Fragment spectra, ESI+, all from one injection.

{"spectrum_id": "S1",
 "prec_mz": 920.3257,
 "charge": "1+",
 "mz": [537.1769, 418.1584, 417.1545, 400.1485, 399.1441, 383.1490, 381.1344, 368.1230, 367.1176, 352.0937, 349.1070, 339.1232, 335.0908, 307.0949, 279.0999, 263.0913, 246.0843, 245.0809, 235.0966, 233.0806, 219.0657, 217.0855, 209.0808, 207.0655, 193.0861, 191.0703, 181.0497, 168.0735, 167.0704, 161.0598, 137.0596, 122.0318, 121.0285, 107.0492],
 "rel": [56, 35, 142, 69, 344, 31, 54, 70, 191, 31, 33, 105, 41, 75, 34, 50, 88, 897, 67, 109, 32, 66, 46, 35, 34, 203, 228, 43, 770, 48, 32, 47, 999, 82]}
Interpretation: C47H54NO18+; most likely C47H50O18 as [M+NH4]+. No structure assigned. Retention 4.1 min.
Assigned peaks: 107.0492 = C7H7O+ | 121.0285 = C7H5O2+ | 161.0598 = C10H9O2+ | 167.0704 = C9H11O3+ | 181.0497 = C9H9O4+ | 191.0703 = C11H11O3+ | 209.0808 = C11H13O4+ | 217.0855 = C13H13O3+ | 233.0806 = C13H13O4+ | 235.0966 = C13H15O4+ | 245.0809 = C14H13O4+ | 263.0913 = C14H15O5+ | 307.0949 = C19H15O4+ | 335.0908 = C20H15O5+ | 339.1232 = C20H19O5+ | 367.1176 = C21H19O6+ | 381.1344 = C22H21O6+ | 399.1441 = C22H23O7+ | 417.1545 = C22H25O8+ | 537.1769 = C29H29O10+

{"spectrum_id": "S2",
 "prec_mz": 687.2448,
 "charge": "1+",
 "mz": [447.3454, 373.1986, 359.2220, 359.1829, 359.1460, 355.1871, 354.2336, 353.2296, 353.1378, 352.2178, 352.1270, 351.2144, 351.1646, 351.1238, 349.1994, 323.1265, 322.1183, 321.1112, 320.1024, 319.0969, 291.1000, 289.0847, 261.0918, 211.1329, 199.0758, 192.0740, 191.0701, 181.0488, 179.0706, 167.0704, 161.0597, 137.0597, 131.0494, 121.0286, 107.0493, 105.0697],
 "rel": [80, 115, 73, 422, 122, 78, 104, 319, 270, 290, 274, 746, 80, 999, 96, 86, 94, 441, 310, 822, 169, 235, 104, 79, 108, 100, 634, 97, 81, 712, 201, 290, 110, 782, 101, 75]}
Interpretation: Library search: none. Ranked ion formulas (unconfirmed): C26H43N2O19+ (96% of fragment height). Fragments with one fitting formula: 105.0697 C8H9+. Retention 4.1 min.

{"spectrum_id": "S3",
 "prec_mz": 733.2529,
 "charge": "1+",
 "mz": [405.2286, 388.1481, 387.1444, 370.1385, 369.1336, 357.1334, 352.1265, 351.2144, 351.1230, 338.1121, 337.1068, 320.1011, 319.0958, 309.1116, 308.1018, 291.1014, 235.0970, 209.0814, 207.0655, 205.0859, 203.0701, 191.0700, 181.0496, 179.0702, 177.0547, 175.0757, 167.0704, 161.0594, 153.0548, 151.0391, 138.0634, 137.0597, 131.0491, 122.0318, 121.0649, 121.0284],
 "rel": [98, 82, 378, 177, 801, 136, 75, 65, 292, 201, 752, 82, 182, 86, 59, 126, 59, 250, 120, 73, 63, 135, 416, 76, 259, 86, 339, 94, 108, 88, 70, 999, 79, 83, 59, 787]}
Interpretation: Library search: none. Ranked ion formulas (unconfirmed): C27H45N2O21+ (100% of fragment height). Retention 4.1 min.

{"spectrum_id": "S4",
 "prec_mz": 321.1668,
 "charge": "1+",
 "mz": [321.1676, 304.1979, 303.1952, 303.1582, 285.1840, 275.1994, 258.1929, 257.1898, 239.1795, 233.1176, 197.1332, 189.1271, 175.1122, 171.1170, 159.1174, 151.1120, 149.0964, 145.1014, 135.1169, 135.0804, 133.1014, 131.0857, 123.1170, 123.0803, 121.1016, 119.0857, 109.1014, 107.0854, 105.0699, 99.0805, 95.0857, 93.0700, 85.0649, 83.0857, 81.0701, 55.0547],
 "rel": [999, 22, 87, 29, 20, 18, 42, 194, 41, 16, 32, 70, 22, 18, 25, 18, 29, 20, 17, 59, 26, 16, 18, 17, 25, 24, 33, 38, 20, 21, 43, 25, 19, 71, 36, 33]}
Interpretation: Best ion formula, uncertain: C16H26NaO5+. Retention 4.1 min.
Candidates for C16H26O5 [M+Na]+, with the chance of each: 0.10 Artemether, COC1OC2OC3(C)CCC4C(C)CCC(C1C)C24OO3 | 0.90 something else
Assigned peaks: 55.0547 = C4H7+ | 81.0701 = C6H9+ | 83.0857 = C6H11+ | 85.0649 = C5H9O+ | 93.0700 = C7H9+ | 95.0857 = C7H11+ | 99.0805 = C6H11O+ | 105.0699 = C8H9+ | 107.0854 = C8H11+ | 109.1014 = C8H13+ | 119.0857 = C9H11+ | 121.1016 = C9H13+ | 123.0803 = C8H11O+ | 123.1170 = C9H15+ | 131.0857 = C10H11+ | 133.1014 = C10H13+ | 135.0804 = C9H11O+ | 135.1169 = C10H15+ | 145.1014 = C11H13+ | 149.0964 = C10H13O+ | 151.1120 = C10H15O+ | 159.1174 = C12H15+ | 171.1170 = C13H15+ | 175.1122 = C12H15O+ | 189.1271 = C13H17O+ | 197.1332 = C15H17+ | 233.1176 = C14H17O3+ (C2H9NaO2 lost) | 303.1582 = C16H24NaO4+ (H2O lost) | 321.1676 = C16H26NaO5+ precursor

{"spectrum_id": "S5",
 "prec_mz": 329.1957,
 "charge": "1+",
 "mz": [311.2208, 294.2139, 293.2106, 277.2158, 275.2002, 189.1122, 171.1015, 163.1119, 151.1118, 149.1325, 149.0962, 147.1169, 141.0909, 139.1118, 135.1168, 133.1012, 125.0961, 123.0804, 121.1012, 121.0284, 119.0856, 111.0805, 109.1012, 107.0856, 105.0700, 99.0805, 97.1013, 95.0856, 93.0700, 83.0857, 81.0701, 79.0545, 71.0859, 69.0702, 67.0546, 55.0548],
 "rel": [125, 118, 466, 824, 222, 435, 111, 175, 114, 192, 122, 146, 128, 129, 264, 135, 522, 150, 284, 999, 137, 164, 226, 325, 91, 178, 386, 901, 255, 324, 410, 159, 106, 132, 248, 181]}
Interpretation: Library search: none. No confident formula. Mass differences fit C6H12O6 to 149.1325. Fragments with one fitting formula: 149.1325 C11H17+, 147.1169 C11H15+, 135.1168 C10H15+, 133.1012 C10H13+, 121.1012 C9H13+, 119.0856 C9H11+, 109.1012 C8H13+, 107.0856 C8H11+, 105.0700 C8H9+, 97.1013 C7H13+, 95.0856 C7H11+, 93.0700 C7H9+, 83.0857 C6H11+, 81.0701 C6H9+, 79.0545 C6H7+, 71.0859 C5H11+, 69.0702 C5H9+, 67.0546 C5H7+, 55.0548 C4H7+. Retention 4.2 min.

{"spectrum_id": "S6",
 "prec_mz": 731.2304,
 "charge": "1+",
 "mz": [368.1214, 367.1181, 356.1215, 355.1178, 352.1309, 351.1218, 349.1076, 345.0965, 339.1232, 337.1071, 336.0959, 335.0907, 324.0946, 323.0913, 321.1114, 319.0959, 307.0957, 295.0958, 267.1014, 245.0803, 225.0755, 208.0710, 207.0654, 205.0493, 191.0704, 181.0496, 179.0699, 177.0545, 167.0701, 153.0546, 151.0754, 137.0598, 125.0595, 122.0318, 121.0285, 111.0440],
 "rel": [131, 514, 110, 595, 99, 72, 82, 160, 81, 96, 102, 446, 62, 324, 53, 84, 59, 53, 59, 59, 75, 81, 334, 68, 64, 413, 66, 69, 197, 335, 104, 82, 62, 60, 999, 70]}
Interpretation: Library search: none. Ranked ion formulas (unconfirmed): C39H39O14+ (97% of fragment height). Retention 4.3 min.

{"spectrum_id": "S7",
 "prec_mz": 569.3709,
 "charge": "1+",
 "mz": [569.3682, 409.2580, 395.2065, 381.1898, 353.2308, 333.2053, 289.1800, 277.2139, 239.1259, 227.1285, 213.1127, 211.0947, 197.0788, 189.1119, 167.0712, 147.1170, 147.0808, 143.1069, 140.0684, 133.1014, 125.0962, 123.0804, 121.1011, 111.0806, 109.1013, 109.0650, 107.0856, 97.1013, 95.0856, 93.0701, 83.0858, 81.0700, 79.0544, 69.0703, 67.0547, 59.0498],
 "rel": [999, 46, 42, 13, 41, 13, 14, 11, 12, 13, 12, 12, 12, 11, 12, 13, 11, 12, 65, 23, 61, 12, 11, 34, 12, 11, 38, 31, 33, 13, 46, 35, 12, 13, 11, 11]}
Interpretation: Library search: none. No confident formula. Fragments with one fitting formula: 147.1170 C11H15+, 133.1014 C10H13+, 121.1011 C9H13+, 109.1013 C8H13+, 107.0856 C8H11+, 97.1013 C7H13+, 95.0856 C7H11+, 93.0701 C7H9+, 83.0858 C6H11+, 81.0700 C6H9+, 79.0544 C6H7+, 69.0703 C5H9+, 67.0547 C5H7+, 59.0498 C3H7O+. Retention 4.4 min.

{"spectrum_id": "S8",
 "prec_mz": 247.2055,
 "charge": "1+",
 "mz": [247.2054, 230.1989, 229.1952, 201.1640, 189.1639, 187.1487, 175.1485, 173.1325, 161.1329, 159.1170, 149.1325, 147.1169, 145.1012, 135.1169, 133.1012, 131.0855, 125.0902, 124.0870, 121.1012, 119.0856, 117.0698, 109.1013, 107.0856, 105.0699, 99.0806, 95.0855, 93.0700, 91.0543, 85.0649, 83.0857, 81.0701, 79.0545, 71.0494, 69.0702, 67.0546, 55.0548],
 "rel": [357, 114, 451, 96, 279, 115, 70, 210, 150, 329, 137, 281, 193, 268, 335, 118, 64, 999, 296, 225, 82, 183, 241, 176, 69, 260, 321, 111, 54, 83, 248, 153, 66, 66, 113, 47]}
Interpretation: The ion is C17H27O+. Retention 4.5 min.
Assigned peaks: 55.0548 = C4H7+ | 67.0546 = C5H7+ | 69.0702 = C5H9+ | 71.0494 = C4H7O+ | 79.0545 = C6H7+ | 81.0701 = C6H9+ | 83.0857 = C6H11+ | 85.0649 = C5H9O+ | 91.0543 = C7H7+ | 93.0700 = C7H9+ | 95.0855 = C7H11+ | 99.0806 = C6H11O+ | 105.0699 = C8H9+ | 107.0856 = C8H11+ | 109.1013 = C8H13+ | 117.0698 = C9H9+ | 119.0856 = C9H11+ | 121.1012 = C9H13+ | 131.0855 = C10H11+ | 133.1012 = C10H13+ | 135.1169 = C10H15+ | 145.1012 = C11H13+ | 147.1169 = C11H15+ | 149.1325 = C11H17+ (C6H10O lost) | 159.1170 = C12H15+ (C5H12O lost) | 161.1329 = C12H17+ (C5H10O lost) | 173.1325 = C13H17+ (C4H10O lost) | 175.1485 = C13H19+ (C4H8O lost) | 187.1487 = C14H19+ (C3H8O lost) | 189.1639 = C14H21+ (C3H6O lost) | 201.1640 = C15H21+ (C2H6O lost) | 229.1952 = C17H25+ (H2O lost) | 247.2054 = C17H27O+ precursor

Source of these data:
Species: Mus musculus
Mass spectrometer: Q Exactive
Preparation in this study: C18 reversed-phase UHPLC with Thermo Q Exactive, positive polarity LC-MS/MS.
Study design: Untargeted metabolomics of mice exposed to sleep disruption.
Treatment: sleep disruption (group not specified)
Strain: C57BL/6N
Method: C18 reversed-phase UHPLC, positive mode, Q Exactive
Dataset: ONR MouseStudy
Tags: Sleep disruption
